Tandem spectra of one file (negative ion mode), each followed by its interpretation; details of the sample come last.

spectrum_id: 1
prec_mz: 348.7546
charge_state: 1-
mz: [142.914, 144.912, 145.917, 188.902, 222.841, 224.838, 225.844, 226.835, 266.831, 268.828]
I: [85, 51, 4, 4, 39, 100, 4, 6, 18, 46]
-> Reads as inorganic or metal-containing ion. Confidence 0.80. Retention time: 31 s.

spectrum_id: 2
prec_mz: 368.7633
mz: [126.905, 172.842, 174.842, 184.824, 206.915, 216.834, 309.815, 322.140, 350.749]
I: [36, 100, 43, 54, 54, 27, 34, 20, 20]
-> Reads as inorganic or metal-containing ion. Confidence 0.80. Retention time: 33 s.

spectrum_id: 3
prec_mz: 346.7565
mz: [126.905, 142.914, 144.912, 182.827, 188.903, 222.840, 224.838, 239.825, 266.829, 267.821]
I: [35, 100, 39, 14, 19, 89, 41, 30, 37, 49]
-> Tentative composition C5H2Br3O3-. Some main peaks are unassigned, so the spectrum may be mixed. Retention time: 33 s.

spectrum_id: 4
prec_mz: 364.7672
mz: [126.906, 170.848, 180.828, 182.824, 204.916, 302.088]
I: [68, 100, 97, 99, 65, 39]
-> Reads as inorganic or metal-containing ion. Confidence 0.80. Retention time: 33 s.

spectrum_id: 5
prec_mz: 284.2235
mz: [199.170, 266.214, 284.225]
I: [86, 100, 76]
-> Tentative composition C16H30NO3-. This scan alone may not settle the call. Retention time: 452 s.

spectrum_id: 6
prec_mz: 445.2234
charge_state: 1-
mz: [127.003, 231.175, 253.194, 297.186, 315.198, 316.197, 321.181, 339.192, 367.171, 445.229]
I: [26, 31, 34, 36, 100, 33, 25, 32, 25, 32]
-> Composition C25H33O7-; not identified further. Retention time: 459 s.

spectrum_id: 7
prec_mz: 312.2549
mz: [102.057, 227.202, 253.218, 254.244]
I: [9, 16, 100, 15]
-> C18H34NO3-; most likely C18H35NO3 as [M-H]-. No structure assigned. Confidence 0.76. Retention time: 501 s.
Peaks: 253.218 C16H29O2- (loss of C2H5NO) | 227.202 C14H27O2- (loss of C4H7NO) | 102.057 C4H8NO2-
Structure candidates for C18H35NO3 [M-H]-, most likely first: N-palmitoylglycine, CCCCCCCCCCCCCCCC(=O)NCC(=O)O, p=0.34 | GABA-C14:0, CCCCCCCCCCCCCC(=O)NCCCC(=O)O, p=0.03 | 2-acetamidohexadecanoic acid, CCCCCCCCCCCCCCC(NC(C)=O)C(=O)O, p=0.03 | something else, p=0.60

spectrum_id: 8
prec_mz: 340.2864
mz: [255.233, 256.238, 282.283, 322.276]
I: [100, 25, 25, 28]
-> C20H38NO3-; most likely C20H39NO3 as [M-H]-. No structure assigned. Confidence 0.85. Retention time: 543 s.
Peaks: 322.276 C20H36NO2- (loss of H2O) | 255.233 C16H31O2- (loss of C4H7NO)
Structure candidates for C20H39NO3 [M-H]-, most likely first: N-octadecanoyl-glycine, CCCCCCCCCCCCCCCCCC(=O)NCC(=O)O, p=0.37 | something else, p=0.63

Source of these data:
Sample origin: Asparagopsis taxiformis
Acquired on: Bruker timsTOF
Sample: time: Winter; sampling year: 2021; material: gametophyte thalli; chromatography: Reversed phase; Phenomenex Kinetex C18 (50 x 2.1mm,1.7um); month: 12; sample source: sample
Study: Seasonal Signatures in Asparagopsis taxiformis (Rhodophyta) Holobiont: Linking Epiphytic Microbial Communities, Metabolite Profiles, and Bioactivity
